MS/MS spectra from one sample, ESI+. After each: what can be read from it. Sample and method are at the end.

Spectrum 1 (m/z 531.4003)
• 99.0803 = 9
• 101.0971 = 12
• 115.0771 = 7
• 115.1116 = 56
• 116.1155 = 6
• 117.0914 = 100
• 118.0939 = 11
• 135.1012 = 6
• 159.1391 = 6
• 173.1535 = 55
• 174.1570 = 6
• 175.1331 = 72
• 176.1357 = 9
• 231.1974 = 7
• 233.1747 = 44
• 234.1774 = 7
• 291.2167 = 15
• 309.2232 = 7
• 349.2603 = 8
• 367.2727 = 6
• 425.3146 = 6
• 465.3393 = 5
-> Fragments with one fitting formula: 135.1012 C6H15O3+, 115.0771 C6H11O2+. No formula scored well. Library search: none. Observed at 497 s.

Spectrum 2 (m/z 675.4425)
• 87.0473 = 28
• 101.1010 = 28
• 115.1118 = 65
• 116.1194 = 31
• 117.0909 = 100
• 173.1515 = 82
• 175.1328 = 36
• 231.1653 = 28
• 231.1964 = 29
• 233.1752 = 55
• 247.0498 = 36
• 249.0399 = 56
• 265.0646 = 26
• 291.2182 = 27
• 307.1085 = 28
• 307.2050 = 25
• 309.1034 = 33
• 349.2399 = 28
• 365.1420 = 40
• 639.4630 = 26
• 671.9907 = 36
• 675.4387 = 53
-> Precursor loses HCl to 639.4630. Fragments with one fitting formula: 116.1194 C5H14N3+. No formula scored well. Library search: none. Observed at 544 s.

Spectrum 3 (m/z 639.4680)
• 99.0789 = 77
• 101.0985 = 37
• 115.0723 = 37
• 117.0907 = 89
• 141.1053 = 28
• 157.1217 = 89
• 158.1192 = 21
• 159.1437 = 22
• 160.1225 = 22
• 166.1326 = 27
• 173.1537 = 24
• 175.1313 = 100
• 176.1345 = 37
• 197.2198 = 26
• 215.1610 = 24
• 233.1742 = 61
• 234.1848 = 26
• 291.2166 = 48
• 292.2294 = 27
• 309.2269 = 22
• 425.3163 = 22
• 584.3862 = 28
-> Ion formula probably C33H67O11+. Observed at 515 s.
Fragment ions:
  99.0789 C6H11O+
  117.0907 C6H13O2+
  157.1217 C9H17O2+
  173.1537 C10H21O2+
  175.1313 C9H19O3+
  233.1742 C12H25O4+
  291.2166 C15H31O5+
  309.2269 C15H33O6+
Candidates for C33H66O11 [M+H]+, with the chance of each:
  C=CCOCCCOCCCOCCCOCCCOCCCOCCCOCCCOCCCOCCCOCC(C)O: 28%
  CCC(C)(C)C(=O)OCC(C)OCC(C)OCC(C)OCC(C)OCC(C)OCC(C)OCC(C)OCC(C)OCC(C)O: 11%
  other: 61%

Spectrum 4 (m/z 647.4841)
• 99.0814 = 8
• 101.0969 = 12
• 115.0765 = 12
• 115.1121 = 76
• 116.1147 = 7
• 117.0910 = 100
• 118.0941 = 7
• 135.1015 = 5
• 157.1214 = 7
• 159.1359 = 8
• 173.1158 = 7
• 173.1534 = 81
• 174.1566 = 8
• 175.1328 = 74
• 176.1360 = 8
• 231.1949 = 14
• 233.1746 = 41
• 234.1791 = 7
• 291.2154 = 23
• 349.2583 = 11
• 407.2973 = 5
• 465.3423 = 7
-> Formula candidates: C34H67N2O9+ (82% of fragment height). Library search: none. Observed at 540 s.

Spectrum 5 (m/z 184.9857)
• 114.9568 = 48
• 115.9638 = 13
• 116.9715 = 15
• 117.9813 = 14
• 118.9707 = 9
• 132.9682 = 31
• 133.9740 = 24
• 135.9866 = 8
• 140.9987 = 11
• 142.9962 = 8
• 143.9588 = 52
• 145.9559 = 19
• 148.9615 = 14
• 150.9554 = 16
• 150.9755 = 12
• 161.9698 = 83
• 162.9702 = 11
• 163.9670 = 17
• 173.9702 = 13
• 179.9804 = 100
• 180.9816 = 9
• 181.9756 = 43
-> Likely inorganic or metal-containing ion. Observed at 599 s.

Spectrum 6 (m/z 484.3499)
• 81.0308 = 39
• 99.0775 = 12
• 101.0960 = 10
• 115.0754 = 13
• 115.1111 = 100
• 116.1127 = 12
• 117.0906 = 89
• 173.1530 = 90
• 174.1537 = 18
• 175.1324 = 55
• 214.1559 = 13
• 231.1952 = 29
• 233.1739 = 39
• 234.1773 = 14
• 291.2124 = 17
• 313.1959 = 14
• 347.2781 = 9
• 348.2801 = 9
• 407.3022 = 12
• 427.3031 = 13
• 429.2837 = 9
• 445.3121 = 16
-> Likely formula C23H46O9 ([M+NH4]+, ion C23H50NO9+). This scan alone may not settle the call. Observed at 486 s.
Fragment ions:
  101.0960 C6H13O+
  115.0754 C6H11O2+
  115.1111 C7H15O+
  117.0906 C6H13O2+
  173.1530 C10H21O2+
  175.1324 C9H19O3+
  231.1952 C13H27O3+
  233.1739 C12H25O4+
  347.2781 C19H39O5+
  407.3022 C21H43O7+ (loss of C2H7NO2)

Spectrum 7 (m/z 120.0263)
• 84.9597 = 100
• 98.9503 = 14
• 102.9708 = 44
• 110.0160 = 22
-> Likely inorganic or metal-containing ion. Observed at 601 s.

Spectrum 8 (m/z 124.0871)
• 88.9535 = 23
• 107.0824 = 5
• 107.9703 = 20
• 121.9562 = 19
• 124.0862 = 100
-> Ion formula probably C6H10N3+. This scan alone may not settle the call. Observed at 600 s.

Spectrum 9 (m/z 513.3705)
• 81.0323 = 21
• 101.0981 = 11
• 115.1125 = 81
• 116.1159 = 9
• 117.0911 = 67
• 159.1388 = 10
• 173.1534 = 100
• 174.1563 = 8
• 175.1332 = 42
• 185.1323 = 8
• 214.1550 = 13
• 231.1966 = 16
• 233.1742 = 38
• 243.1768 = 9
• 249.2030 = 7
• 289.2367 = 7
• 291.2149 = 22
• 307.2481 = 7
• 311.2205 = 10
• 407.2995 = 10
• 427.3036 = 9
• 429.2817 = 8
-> Formula candidates: C28H53N2O4S+ (90% of fragment height). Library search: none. Observed at 497 s.

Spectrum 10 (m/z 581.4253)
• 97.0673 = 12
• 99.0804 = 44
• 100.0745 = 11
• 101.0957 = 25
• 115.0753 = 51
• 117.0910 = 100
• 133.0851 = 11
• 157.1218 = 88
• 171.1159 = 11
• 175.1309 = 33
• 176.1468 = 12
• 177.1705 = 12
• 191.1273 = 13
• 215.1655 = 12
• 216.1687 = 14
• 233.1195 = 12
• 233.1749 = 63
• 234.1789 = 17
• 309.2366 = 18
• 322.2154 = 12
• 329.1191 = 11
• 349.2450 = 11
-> Ion formula probably C30H61O10+. Observed at 494 s.
Fragment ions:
  99.0804 C6H11O+
  101.0957 C6H13O+
  115.0753 C6H11O2+
  117.0910 C6H13O2+
  133.0851 C6H13O3+
  157.1218 C9H17O2+
  171.1159 C13H15+
  175.1309 C9H19O3+
  191.1273 C9H19O4+
  215.1655 C12H23O3+
  233.1195 C14H17O3+
  233.1749 C12H25O4+
Candidates, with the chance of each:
  PPG (10), CC(O)COC(C)COC(C)COC(C)COC(C)COC(C)COC(C)COC(C)COC(C)COC(C)CO as [M+H-H2O]+: 19%
  CCC(C)(C)C(=O)OCC(C)OCC(C)OCC(C)OCC(C)OCC(C)OCC(C)OCC(C)OCC(C)O as [M+H]+: 6%
  CCC(C)(C)C(=O)OC(C)COC(C)COC(C)COC(C)COC(C)COC(C)COC(C)COC(C)CO as [M+H]+: 5%
  other: 70%

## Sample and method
Species: Homo sapiens
Mass spectrometer: maXis
Preparation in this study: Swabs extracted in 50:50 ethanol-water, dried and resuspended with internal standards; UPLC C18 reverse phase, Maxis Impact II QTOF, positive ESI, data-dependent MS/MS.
Study design: Healthy volunteers wore silver-threaded (X-Static) and non-silver T-shirts in alternating phases over about 11 weeks. Skin swabs from armpits, chest and back, plus shirt swabs, were profiled by LC-MS/MS to see how silver clothing changes skin chemistry and microbiome.
Clinical group: healthy
Material: skin swab, armpit
Method: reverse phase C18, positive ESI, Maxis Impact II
Time: Week 8
Study: Lululemon clothes study
MassIVE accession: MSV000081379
